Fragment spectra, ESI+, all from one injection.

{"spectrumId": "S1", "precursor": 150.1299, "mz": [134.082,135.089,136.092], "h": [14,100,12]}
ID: Tentative composition C10H16N+. This scan alone may not settle the call. It comes off at 344 s.

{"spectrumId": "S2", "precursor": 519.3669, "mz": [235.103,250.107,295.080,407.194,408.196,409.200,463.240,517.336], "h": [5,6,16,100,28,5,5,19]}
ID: Tentative composition C29H52NaO6+. This scan alone may not settle the call. It comes off at 345 s.

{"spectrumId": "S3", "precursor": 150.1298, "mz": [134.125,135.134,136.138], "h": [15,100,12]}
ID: Tentative composition C10H16N+. This scan alone may not settle the call. It comes off at 355 s.

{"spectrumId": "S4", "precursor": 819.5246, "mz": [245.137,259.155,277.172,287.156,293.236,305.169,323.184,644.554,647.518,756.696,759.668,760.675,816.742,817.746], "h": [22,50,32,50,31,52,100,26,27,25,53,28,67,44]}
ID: Tentative composition C44H76NaO12+. This scan alone may not settle the call. It comes off at 357 s.

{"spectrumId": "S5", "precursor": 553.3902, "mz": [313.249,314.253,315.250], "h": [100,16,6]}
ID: Tentative composition C30H58NaO5S+. This scan alone may not settle the call. Estimated probability 0.68. It comes off at 360 s.
Structure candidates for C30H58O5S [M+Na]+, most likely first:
Didodecyl 3,3'-sulphinylbispropionate, CCCCCCCCCCCCOC(=O)CC[S+]([O-])CCC(=O)OCCCCCCCCCCCC (24%)
none of these (76%)

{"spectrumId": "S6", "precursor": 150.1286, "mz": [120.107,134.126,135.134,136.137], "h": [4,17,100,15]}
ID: Tentative composition C10H16N+. This scan alone may not settle the call. It comes off at 363 s.

{"spectrumId": "S7", "precursor": 553.3917, "mz": [263.308,312.303,313.310,314.314,315.310], "h": [6,30,100,17,5], "label": ["","","C20H41O2+","","C20H43S+"]}
ID: Tentative composition C30H58NaO5S+. This scan alone may not settle the call. Estimated probability 0.67. It comes off at 371 s.
Structure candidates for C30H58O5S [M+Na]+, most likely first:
Didodecyl 3,3'-sulphinylbispropionate, CCCCCCCCCCCCOC(=O)CC[S+]([O-])CCC(=O)OCCCCCCCCCCCC (24%)
none of these (76%)

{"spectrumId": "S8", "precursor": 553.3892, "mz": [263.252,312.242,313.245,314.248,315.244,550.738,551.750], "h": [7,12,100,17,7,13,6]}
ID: Tentative composition C30H58NaO5S+. This scan alone may not settle the call. Much of the strong signal is not assigned to this ion. It comes off at 380 s.

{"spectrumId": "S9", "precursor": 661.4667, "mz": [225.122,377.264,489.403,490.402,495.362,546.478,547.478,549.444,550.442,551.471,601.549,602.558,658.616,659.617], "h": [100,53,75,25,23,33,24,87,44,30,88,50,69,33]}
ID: Tentative composition C37H66NaO8+. This scan alone may not settle the call. It comes off at 383 s.

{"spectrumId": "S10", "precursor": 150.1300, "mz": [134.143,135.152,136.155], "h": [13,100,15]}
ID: Tentative composition C10H16N+. This scan alone may not settle the call. It comes off at 388 s.

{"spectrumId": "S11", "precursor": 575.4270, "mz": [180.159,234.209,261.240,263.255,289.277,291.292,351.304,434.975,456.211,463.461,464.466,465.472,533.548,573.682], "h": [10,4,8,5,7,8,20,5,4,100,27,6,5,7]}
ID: Tentative composition C33H60NaO6+. This scan alone may not settle the call. It comes off at 399 s.

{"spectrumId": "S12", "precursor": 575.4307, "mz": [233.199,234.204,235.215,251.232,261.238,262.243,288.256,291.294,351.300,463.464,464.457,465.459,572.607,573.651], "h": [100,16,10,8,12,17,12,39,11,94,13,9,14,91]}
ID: Tentative composition C33H60NaO6+. This scan alone may not settle the call. Much of the strong signal is not assigned to this ion. It comes off at 406 s.

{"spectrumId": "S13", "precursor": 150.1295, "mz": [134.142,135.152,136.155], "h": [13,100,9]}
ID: Tentative composition C10H16N+. This scan alone may not settle the call. It comes off at 427 s.

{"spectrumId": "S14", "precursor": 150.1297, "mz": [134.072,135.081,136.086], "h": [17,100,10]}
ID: Tentative composition C10H16N+. This scan alone may not settle the call. It comes off at 445 s.

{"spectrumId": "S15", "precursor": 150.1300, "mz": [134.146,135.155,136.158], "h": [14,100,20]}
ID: Tentative composition C10H16N+. This scan alone may not settle the call. It comes off at 476 s.

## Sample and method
Acquired on: micrOTOF-Q II
Sample: run type: blank
Dataset: Tomato Plant 3D Swabs with controls
Repository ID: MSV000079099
